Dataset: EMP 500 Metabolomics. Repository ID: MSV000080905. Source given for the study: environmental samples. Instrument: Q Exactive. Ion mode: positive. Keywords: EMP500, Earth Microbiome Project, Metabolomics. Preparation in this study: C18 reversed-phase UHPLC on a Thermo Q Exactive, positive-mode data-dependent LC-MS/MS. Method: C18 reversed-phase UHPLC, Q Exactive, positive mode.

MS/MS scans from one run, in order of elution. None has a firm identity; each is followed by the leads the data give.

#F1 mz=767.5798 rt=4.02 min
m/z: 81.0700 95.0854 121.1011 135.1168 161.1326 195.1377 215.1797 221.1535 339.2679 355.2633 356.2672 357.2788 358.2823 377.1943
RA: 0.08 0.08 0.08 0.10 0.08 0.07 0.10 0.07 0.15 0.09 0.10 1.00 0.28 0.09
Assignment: Tentatively CC(CCC(=O)OC1CCC2(C)C(CCC3C2CC(O)C2(C)C(C(C)CCC(=O)O)CCC32)C1)C1CCC2C3CCC4CC(O)CCC4(C)C3CC(O)C12C or a related isomer (C48H78O7, [M+H]+). Class: Steroids and steroid derivatives. Confidence 0.51.
Fragment ions: m/z 81.0700 C6H9+; m/z 95.0854 C7H11+; m/z 135.1168 C10H15+; m/z 161.1326 C12H17+; m/z 195.1377 C12H19O2+; m/z 215.1797 C16H23+; m/z 221.1535 C14H21O2+; m/z 339.2679 C24H35O+; m/z 355.2633 C24H35O2+; m/z 357.2788 C24H37O2+; m/z 377.1943 C21H29O6+

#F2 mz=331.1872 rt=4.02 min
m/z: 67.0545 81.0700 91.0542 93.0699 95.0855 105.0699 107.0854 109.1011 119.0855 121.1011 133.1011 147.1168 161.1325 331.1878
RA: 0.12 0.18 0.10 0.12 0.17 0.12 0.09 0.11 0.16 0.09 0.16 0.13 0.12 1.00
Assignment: Likely formula C18H28O4 ([M+Na]+, ion C18H28NaO4+). Another ion of the same compound would help confirm this. Confidence 0.85.
Fragment ions: m/z 67.0545 C5H7+; m/z 81.0700 C6H9+; m/z 91.0542 C7H7+; m/z 93.0699 C7H9+; m/z 95.0855 C7H11+; m/z 105.0699 C8H9+; m/z 107.0854 C8H11+; m/z 109.1011 C8H13+; m/z 119.0855 C9H11+; m/z 133.1011 C10H13+; m/z 147.1168 C11H15+; m/z 161.1325 C12H17+; m/z 331.1878 precursor

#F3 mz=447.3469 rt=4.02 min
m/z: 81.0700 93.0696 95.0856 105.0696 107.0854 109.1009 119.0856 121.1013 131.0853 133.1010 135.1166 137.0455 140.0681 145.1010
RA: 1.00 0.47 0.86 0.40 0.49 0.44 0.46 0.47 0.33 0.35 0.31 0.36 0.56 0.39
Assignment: Ion formula probably C28H47O4+. Another ion of the same compound would help confirm this. Confidence 0.84.
Fragment ions: m/z 81.0700 C6H9+; m/z 93.0696 C7H9+; m/z 95.0856 C7H11+; m/z 105.0696 C8H9+; m/z 107.0854 C8H11+; m/z 109.1009 C8H13+; m/z 119.0856 C9H11+; m/z 131.0853 C10H11+; m/z 133.1010 C10H13+; m/z 135.1166 C10H15+; m/z 145.1010 C11H13+

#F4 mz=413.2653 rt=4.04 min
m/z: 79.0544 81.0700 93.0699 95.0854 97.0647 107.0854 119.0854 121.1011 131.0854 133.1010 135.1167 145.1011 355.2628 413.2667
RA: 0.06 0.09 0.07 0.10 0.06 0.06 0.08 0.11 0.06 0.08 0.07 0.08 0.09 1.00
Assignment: Likely formula C24H38O4 ([M+Na]+, ion C24H38NaO4+). Class: Steroids and steroid derivatives. Confidence 0.92.
Fragment ions: m/z 79.0544 C6H7+; m/z 81.0700 C6H9+; m/z 93.0699 C7H9+; m/z 95.0854 C7H11+; m/z 97.0647 C6H9O+; m/z 107.0854 C8H11+; m/z 119.0854 C9H11+; m/z 131.0854 C10H11+; m/z 133.1010 C10H13+; m/z 135.1167 C10H15+; m/z 145.1011 C11H13+; m/z 413.2667 precursor
Candidates for C24H38O4 [M+Na]+, with the chance of each: Apocholic acid, CC(CCC(=O)O)C1CCC2=C3CCC4CC(O)CCC4(C)C3CC(O)C21C, p=0.21; 3a,7k-chenodeoxy-cholic-acid, CC(CCC(=O)O)C1CCC2C3C(=O)CC4CC(O)CCC4(C)C3CCC12C, p=0.19; 6beta-Hydroxy-3-oxo-5beta-cholan-24-oic Acid, CC(CCC(=O)O)C1CCC2C3CC(O)C4CC(=O)CCC4(C)C3CCC12C, p=0.06; 3beta-Hydroxy-11-oxo-5beta-cholan-24-oic Acid, CC(CCC(=O)O)C1CCC2C3CCC4CC(O)CCC4(C)C3C(=O)CC12C, p=0.06; not listed, p=0.48

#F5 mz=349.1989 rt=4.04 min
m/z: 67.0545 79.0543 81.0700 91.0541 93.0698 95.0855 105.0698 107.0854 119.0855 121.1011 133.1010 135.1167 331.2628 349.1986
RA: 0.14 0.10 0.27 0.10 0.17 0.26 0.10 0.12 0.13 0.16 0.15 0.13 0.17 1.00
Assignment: Ion formula probably C20H29O5+. A better scan would help confirm this. Confidence 0.78.
Fragment ions: m/z 67.0545 C5H7+; m/z 79.0543 C6H7+; m/z 81.0700 C6H9+; m/z 91.0541 C7H7+; m/z 93.0698 C7H9+; m/z 95.0855 C7H11+; m/z 105.0698 C8H9+; m/z 107.0854 C8H11+; m/z 119.0855 C9H11+; m/z 133.1010 C10H13+; m/z 135.1167 C10H15+; m/z 349.1986 precursor

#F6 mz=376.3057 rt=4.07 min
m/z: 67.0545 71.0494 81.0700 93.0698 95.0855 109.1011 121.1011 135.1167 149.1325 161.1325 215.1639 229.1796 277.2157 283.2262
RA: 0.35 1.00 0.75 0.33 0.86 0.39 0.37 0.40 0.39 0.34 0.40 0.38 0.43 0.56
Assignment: Ion formula probably C20H42NO5+. Confidence 0.57.
Fragment ions: m/z 67.0545 C5H7+; m/z 71.0494 C4H7O+; m/z 81.0700 C6H9+; m/z 93.0698 C7H9+; m/z 95.0855 C7H11+; m/z 109.1011 C8H13+; m/z 135.1167 C10H15+; m/z 149.1325 C11H17+; m/z 161.1325 C12H17+; m/z 215.1639 C12H23O3+; m/z 229.1796 C13H25O3+; m/z 277.2157 C18H29O2+; m/z 283.2262 C17H31O3+

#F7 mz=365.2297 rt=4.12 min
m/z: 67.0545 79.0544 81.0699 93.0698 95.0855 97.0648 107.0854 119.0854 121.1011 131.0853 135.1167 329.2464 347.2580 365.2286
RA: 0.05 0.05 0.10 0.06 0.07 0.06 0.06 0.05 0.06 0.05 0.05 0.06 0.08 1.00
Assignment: Low-mass fragments fit 135.1167 C10H15+, 131.0853 C10H11+, 119.0854 C9H11+, 107.0854 C8H11+, 95.0855 C7H11+, 93.0698 C7H9+, 81.0699 C6H9+, 79.0544 C6H7+, 67.0545 C5H7+. No formula scored well. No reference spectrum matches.

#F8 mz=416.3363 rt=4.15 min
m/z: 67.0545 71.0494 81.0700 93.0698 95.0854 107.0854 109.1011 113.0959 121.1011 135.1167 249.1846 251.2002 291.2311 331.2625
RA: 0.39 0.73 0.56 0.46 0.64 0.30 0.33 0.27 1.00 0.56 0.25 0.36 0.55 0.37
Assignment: Likely formula C23H42O5 ([M+NH4]+, ion C23H46NO5+). Confidence 0.89.
Fragment ions: m/z 67.0545 C5H7+; m/z 71.0494 C4H7O+; m/z 81.0700 C6H9+; m/z 93.0698 C7H9+; m/z 95.0854 C7H11+; m/z 107.0854 C8H11+; m/z 109.1011 C8H13+; m/z 113.0959 C7H13O+; m/z 135.1167 C10H15+; m/z 331.2625 C22H35O2+

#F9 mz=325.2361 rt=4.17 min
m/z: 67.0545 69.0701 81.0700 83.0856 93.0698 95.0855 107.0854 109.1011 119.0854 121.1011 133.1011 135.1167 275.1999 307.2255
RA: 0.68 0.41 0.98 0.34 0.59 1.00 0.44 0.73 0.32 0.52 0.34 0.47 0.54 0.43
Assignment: Likely formula C19H32O4 ([M+H]+, ion C19H33O4+). A better scan would help confirm this. Confidence 0.74.
Fragment ions: m/z 67.0545 C5H7+; m/z 69.0701 C5H9+; m/z 81.0700 C6H9+; m/z 83.0856 C6H11+; m/z 93.0698 C7H9+; m/z 95.0855 C7H11+; m/z 107.0854 C8H11+; m/z 109.1011 C8H13+; m/z 119.0854 C9H11+; m/z 133.1011 C10H13+; m/z 135.1167 C10H15+; m/z 275.1999 C18H27O2+; m/z 307.2255 C19H31O3+

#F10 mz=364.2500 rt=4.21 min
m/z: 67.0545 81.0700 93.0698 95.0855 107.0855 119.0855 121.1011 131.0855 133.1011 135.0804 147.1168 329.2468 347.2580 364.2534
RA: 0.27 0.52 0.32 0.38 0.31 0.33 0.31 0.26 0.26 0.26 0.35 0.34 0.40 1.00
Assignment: Likely formula C21H30O4 ([M+NH4]+, ion C21H34NO4+). A better scan would help confirm this. Confidence 0.85.
Fragment ions: m/z 67.0545 C5H7+; m/z 81.0700 C6H9+; m/z 93.0698 C7H9+; m/z 95.0855 C7H11+; m/z 107.0855 C8H11+; m/z 119.0855 C9H11+; m/z 131.0855 C10H11+; m/z 133.1011 C10H13+; m/z 135.0804 C9H11O+; m/z 147.1168 C11H15+

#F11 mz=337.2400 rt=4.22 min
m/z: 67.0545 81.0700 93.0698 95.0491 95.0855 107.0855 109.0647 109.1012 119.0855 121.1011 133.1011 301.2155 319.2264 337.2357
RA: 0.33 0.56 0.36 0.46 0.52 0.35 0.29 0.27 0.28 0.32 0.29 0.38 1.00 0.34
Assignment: Low-mass fragments fit 133.1011 C10H13+, 119.0855 C9H11+, 109.1012 C8H13+, 107.0855 C8H11+, 95.0855 C7H11+, 93.0698 C7H9+, 81.0700 C6H9+, 67.0545 C5H7+. No formula scored well. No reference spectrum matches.

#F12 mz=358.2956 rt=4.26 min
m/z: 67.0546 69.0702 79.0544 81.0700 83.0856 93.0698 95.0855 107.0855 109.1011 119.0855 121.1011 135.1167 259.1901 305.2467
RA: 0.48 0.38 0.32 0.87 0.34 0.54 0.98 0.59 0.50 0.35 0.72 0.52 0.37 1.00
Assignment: Likely formula C20H36O4 ([M+NH4]+, ion C20H40NO4+). Confidence 0.77.
Fragment ions: m/z 67.0546 C5H7+; m/z 69.0702 C5H9+; m/z 79.0544 C6H7+; m/z 81.0700 C6H9+; m/z 83.0856 C6H11+; m/z 93.0698 C7H9+; m/z 95.0855 C7H11+; m/z 107.0855 C8H11+; m/z 109.1011 C8H13+; m/z 119.0855 C9H11+; m/z 135.1167 C10H15+; m/z 259.1901 C14H27O4+; m/z 305.2467 C20H33O2+

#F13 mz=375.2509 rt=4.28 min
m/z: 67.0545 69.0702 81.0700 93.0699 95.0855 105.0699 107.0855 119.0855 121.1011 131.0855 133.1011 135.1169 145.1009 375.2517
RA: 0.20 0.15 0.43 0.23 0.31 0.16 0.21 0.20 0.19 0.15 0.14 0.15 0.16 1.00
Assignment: Likely formula C21H36O4 ([M+Na]+, ion C21H36NaO4+). A better scan would help confirm this. Confidence 0.74.
Fragment ions: m/z 67.0545 C5H7+; m/z 69.0702 C5H9+; m/z 81.0700 C6H9+; m/z 93.0699 C7H9+; m/z 95.0855 C7H11+; m/z 105.0699 C8H9+; m/z 107.0855 C8H11+; m/z 119.0855 C9H11+; m/z 131.0855 C10H11+; m/z 133.1011 C10H13+; m/z 135.1169 C10H15+; m/z 145.1009 C11H13+; m/z 375.2517 precursor

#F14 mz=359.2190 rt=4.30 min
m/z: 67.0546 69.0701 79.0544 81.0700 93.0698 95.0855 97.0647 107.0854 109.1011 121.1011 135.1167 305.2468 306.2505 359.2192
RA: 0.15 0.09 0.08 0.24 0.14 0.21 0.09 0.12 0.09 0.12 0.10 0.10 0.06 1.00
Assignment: Likely formula C20H32O4 ([M+Na]+, ion C20H32NaO4+). Confidence 0.80.
Fragment ions: m/z 67.0546 C5H7+; m/z 69.0701 C5H9+; m/z 79.0544 C6H7+; m/z 81.0700 C6H9+; m/z 93.0698 C7H9+; m/z 95.0855 C7H11+; m/z 97.0647 C6H9O+; m/z 107.0854 C8H11+; m/z 109.1011 C8H13+; m/z 135.1167 C10H15+; m/z 359.2192 precursor

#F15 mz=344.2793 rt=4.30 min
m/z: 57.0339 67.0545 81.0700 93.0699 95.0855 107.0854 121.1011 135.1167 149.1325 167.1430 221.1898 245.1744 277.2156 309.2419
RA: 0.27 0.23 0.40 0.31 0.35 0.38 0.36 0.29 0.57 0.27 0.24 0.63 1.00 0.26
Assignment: Likely formula C19H34O4 ([M+NH4]+, ion C19H38NO4+). Confidence 0.90.
Fragment ions: m/z 57.0339 C3H5O+; m/z 67.0545 C5H7+; m/z 81.0700 C6H9+; m/z 93.0699 C7H9+; m/z 95.0855 C7H11+; m/z 107.0854 C8H11+; m/z 135.1167 C10H15+; m/z 149.1325 C11H17+; m/z 167.1430 C11H19O+; m/z 245.1744 C13H25O4+; m/z 277.2156 C18H29O2+; m/z 309.2419 C19H33O3+

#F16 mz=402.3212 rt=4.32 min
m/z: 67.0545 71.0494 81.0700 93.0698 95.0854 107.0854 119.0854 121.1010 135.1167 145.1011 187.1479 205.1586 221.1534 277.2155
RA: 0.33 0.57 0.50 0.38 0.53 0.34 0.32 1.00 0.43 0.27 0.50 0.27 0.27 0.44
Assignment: Likely formula C22H40O5 ([M+NH4]+, ion C22H44NO5+). A better scan would help confirm this. Confidence 0.72.
Fragment ions: m/z 67.0545 C5H7+; m/z 71.0494 C4H7O+; m/z 81.0700 C6H9+; m/z 93.0698 C7H9+; m/z 95.0854 C7H11+; m/z 107.0854 C8H11+; m/z 119.0854 C9H11+; m/z 135.1167 C10H15+; m/z 145.1011 C11H13+; m/z 187.1479 C14H19+; m/z 205.1586 C14H21O+; m/z 221.1534 C14H21O2+

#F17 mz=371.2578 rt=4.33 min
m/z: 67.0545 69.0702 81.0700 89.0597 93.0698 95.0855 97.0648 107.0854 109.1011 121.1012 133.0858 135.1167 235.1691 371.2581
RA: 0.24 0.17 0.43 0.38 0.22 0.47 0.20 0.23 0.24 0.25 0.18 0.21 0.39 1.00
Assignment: Tentatively 3-oxochola-4,6-dien-24-oate, CC(CCC(=O)O)C1CCC2C3C=CC4=CC(=O)CCC4(C)C3CCC12C or a related isomer (C24H34O3, [M+H]+). Class: Steroids and steroid derivatives. Confidence 0.62.
Fragment ions: m/z 67.0545 C5H7+; m/z 69.0702 C5H9+; m/z 81.0700 C6H9+; m/z 93.0698 C7H9+; m/z 95.0855 C7H11+; m/z 97.0648 C6H9O+; m/z 107.0854 C8H11+; m/z 109.1011 C8H13+; m/z 135.1167 C10H15+; m/z 235.1691 C15H23O2+; m/z 371.2581 precursor
Candidates for C24H34O3 [M+H]+, with the chance of each: 3-oxochola-4,6-dien-24-oate, CC(CCC(=O)O)C1CCC2C3C=CC4=CC(=O)CCC4(C)C3CCC12C, p=0.47; CC(CCC(=O)O)C1CCC2C3C=CC4=CCCC(=O)C4(C)C3CCC12C, p=0.10; CC(CC(=O)O)C1CCC2C3C=CC4=CC(=O)CC(C)C4(C)C3CCC12C, p=0.06; not listed, p=0.37

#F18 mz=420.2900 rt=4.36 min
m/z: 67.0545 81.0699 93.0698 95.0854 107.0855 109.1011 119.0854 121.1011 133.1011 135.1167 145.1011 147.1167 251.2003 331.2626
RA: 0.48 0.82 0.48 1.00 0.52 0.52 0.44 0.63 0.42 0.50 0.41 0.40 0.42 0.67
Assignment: Ion formula probably C25H42NO2S+. Possibly formed in the source. Confidence 0.56.
Fragment ions: m/z 67.0545 C5H7+; m/z 81.0699 C6H9+; m/z 93.0698 C7H9+; m/z 95.0854 C7H11+; m/z 107.0855 C8H11+; m/z 109.1011 C8H13+; m/z 119.0854 C9H11+; m/z 133.1011 C10H13+; m/z 135.1167 C10H15+; m/z 145.1011 C11H13+; m/z 147.1167 C11H15+; m/z 251.2003 C16H27O2+; m/z 331.2626 C22H35O2+

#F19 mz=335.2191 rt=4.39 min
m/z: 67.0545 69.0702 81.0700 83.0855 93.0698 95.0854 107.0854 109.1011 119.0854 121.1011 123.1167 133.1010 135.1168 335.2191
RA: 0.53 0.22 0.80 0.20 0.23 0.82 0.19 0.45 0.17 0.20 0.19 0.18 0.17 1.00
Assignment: Likely formula C18H32O4 ([M+Na]+, ion C18H32NaO4+). Confidence 0.74.
Fragment ions: m/z 67.0545 C5H7+; m/z 69.0702 C5H9+; m/z 81.0700 C6H9+; m/z 83.0855 C6H11+; m/z 93.0698 C7H9+; m/z 95.0854 C7H11+; m/z 107.0854 C8H11+; m/z 109.1011 C8H13+; m/z 119.0854 C9H11+; m/z 123.1167 C9H15+; m/z 133.1010 C10H13+; m/z 135.1168 C10H15+; m/z 335.2191 precursor

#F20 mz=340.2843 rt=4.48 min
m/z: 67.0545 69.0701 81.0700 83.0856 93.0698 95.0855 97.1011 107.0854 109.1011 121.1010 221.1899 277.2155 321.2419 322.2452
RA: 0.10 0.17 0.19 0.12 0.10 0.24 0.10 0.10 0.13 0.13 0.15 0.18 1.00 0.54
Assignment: Composition C20H38NO3+; not identified further. Much of the strong signal is not assigned to this ion.

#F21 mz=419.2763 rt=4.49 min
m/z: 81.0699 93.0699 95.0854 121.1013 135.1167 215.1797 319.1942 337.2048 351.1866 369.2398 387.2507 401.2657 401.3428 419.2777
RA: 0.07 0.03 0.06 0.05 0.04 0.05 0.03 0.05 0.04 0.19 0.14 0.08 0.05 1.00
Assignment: Ion formula probably C23H40NaO5+. A better scan would help confirm this. Confidence 0.68.
Fragment ions: m/z 81.0699 C6H9+; m/z 93.0699 C7H9+; m/z 95.0854 C7H11+; m/z 135.1167 C10H15+; m/z 215.1797 C16H23+; m/z 387.2507 C22H36NaO4+; m/z 401.2657 C23H38NaO4+; m/z 419.2777 precursor
Candidates for C23H40O5 [M+Na]+, with the chance of each: Pgf2alpha isopropyl ester, CCCCCC(O)C=CC1C(O)CC(O)C1CC=CCCCC(=O)OC(C)C, p=0.10; CCCCCC(O)C=CC1C(O)CC(=O)C1CCCCCCC(=O)OC(C)C, p=0.06; CCCCCC(=O)CCC1C(O)CC(O)C1CC=CCCCC(=O)OC(C)C, p=0.05; not listed, p=0.79

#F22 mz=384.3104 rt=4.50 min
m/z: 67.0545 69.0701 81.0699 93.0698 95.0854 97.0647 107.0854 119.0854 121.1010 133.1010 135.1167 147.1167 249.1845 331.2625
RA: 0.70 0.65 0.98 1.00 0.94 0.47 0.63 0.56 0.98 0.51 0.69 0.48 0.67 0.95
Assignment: Likely formula C22H38O4 ([M+NH4]+, ion C22H42NO4+). Confidence 0.74.
Fragment ions: m/z 67.0545 C5H7+; m/z 69.0701 C5H9+; m/z 81.0699 C6H9+; m/z 93.0698 C7H9+; m/z 95.0854 C7H11+; m/z 97.0647 C6H9O+; m/z 107.0854 C8H11+; m/z 119.0854 C9H11+; m/z 133.1010 C10H13+; m/z 135.1167 C10H15+; m/z 147.1167 C11H15+; m/z 331.2625 C22H35O2+

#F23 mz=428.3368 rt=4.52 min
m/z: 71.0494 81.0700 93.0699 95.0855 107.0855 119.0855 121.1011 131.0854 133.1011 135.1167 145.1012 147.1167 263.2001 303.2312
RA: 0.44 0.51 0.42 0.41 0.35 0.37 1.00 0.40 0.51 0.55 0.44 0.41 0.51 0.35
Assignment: Likely formula C24H45NO5 ([M+H]+, ion C24H46NO5+). Class: Carboxylic acids and derivatives. A better scan would help confirm this. Confidence 0.82.
Fragment ions: m/z 71.0494 C4H7O+; m/z 81.0700 C6H9+; m/z 93.0699 C7H9+; m/z 95.0855 C7H11+; m/z 107.0855 C8H11+; m/z 119.0855 C9H11+; m/z 131.0854 C10H11+; m/z 133.1011 C10H13+; m/z 135.1167 C10H15+; m/z 145.1012 C11H13+; m/z 147.1167 C11H15+

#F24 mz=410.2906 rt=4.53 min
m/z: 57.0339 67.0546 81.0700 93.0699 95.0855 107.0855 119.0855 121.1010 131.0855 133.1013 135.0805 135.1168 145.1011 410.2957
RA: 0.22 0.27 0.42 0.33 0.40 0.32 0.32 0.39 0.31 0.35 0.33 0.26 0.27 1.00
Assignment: Ranked ion formulas (unconfirmed): C23H40NO5+, score 0.60. If C23H40NO5+: fragment formulas: 145.1011 C11H13+, 135.1168 C10H15+, 135.0805 C9H11O+, 133.1013 C10H13+, 131.0855 C10H11+, 119.0855 C9H11+, 107.0855 C8H11+, 95.0855 C7H11+, 93.0699 C7H9+, 81.0700 C6H9+, 67.0546 C5H7+, 57.0339 C3H5O+. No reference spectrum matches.

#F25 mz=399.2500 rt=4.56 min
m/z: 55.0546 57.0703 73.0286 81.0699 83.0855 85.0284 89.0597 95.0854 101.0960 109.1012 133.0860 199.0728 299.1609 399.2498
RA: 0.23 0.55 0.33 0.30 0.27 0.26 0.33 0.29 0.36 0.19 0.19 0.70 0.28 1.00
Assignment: Tentatively Tri(butoxyethyl)phosphate, CCCCOCCOP(=O)(OCCOCCCC)OCCOCCCC (C18H39O7P, [M+H]+). A better scan would help confirm this. Confidence 0.64.
Fragment ions: m/z 55.0546 C4H7+; m/z 57.0703 C4H9+; m/z 73.0286 C3H5O2+; m/z 81.0699 C6H9+; m/z 83.0855 C6H11+; m/z 85.0284 C4H5O2+; m/z 89.0597 C4H9O2+; m/z 95.0854 C7H11+; m/z 101.0960 C6H13O+; m/z 109.1012 C8H13+; m/z 133.0860 C6H13O3+; m/z 199.0728 C6H16O5P+; m/z 299.1609 C12H28O6P+; m/z 399.2498 precursor
Candidates for C18H39O7P [M+H]+, with the chance of each: Tri(butoxyethyl)phosphate, CCCCOCCOP(=O)(OCCOCCCC)OCCOCCCC, p=0.64; tris[2-(2-methylpropoxy)ethyl] phosphate, CC(C)COCCOP(=O)(OCCOCC(C)C)OCCOCC(C)C, p=0.03; tris(2-butan-2-yloxyethyl) phosphate, CCC(C)OCCOP(=O)(OCCOC(C)CC)OCCOC(C)CC, p=0.03; not listed, p=0.30

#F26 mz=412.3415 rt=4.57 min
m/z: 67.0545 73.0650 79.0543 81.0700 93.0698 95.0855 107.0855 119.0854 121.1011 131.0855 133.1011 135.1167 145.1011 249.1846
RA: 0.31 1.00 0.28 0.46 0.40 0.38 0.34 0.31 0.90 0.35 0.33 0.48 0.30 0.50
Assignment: Composition C24H46NO4+; not identified further. Class: Carboxylic acids and derivatives. A better scan would help confirm this. Confidence 0.97.
Fragment ions: m/z 67.0545 C5H7+; m/z 73.0650 C4H9O+; m/z 79.0543 C6H7+; m/z 81.0700 C6H9+; m/z 93.0698 C7H9+; m/z 95.0855 C7H11+; m/z 107.0855 C8H11+; m/z 119.0854 C9H11+; m/z 131.0855 C10H11+; m/z 133.1011 C10H13+; m/z 135.1167 C10H15+; m/z 145.1011 C11H13+

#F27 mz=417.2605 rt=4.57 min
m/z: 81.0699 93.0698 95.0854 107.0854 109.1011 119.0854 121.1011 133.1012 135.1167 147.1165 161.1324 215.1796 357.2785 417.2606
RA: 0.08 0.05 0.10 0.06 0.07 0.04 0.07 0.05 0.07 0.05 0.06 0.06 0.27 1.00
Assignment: Ion formula probably C18H42O8P+. Another ion of the same compound would help confirm this. Confidence 0.81.
Fragment ions: m/z 81.0699 C6H9+; m/z 93.0698 C7H9+; m/z 95.0854 C7H11+; m/z 107.0854 C8H11+; m/z 109.1011 C8H13+; m/z 119.0854 C9H11+; m/z 133.1012 C10H13+; m/z 135.1167 C10H15+; m/z 147.1165 C11H15+; m/z 161.1324 C12H17+; m/z 215.1796 C16H23+; m/z 417.2606 precursor

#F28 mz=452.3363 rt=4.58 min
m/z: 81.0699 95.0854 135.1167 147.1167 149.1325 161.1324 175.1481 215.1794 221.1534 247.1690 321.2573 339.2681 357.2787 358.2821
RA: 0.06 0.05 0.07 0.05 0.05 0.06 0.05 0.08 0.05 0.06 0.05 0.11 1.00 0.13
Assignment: Tentatively CC(=O)OC1CCC2(C)C(CCC3C2CC(O)C2(C)C(C(C)CCC(=O)O)CCC32)C1 or a related isomer (C26H42O5, [M+NH4]+). Class: Steroids and steroid derivatives. Confidence 0.51.
Fragment ions: m/z 81.0699 C6H9+; m/z 95.0854 C7H11+; m/z 135.1167 C10H15+; m/z 147.1167 C11H15+; m/z 149.1325 C11H17+; m/z 161.1324 C12H17+; m/z 175.1481 C13H19+; m/z 215.1794 C16H23+; m/z 221.1534 C14H21O2+; m/z 247.1690 C16H23O2+; m/z 321.2573 C24H33+; m/z 339.2681 C24H35O+; m/z 357.2787 C24H37O2+
Candidates for C26H42O5 [M+NH4]+, with the chance of each: CC(=O)OC1CC2CC(O)CCC2(C)C2CCC3(C)C(C(C)CCC(=O)O)CCC3C12, p=0.11; CC(=O)OC1CCC2(C)C(CCC3C2CC(O)C2(C)C(C(C)CCC(=O)O)CCC32)C1, p=0.10; CC(=O)OC1CCC2(C)C(C1)CC(O)C1C2CCC2(C)C(C(C)CCC(=O)O)CCC12, p=0.09; CC(=O)OC1CC2C(CCC3CC(O)CCC32C)C2CCC(C(C)CCC(=O)O)C12C, p=0.05; not listed, p=0.65

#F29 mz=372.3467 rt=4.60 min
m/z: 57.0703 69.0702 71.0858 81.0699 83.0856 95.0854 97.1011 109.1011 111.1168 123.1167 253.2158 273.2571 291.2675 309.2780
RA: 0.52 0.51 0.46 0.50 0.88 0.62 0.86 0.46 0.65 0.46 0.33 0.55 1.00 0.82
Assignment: Likely formula C22H42O3 ([M+NH4]+, ion C22H46NO3+). Confidence 0.85.
Fragment ions: m/z 57.0703 C4H9+; m/z 69.0702 C5H9+; m/z 71.0858 C5H11+; m/z 81.0699 C6H9+; m/z 83.0856 C6H11+; m/z 95.0854 C7H11+; m/z 97.1011 C7H13+; m/z 109.1011 C8H13+; m/z 111.1168 C8H15+; m/z 123.1167 C9H15+; m/z 273.2571 C20H33+; m/z 291.2675 C20H35O+; m/z 309.2780 C20H37O2+
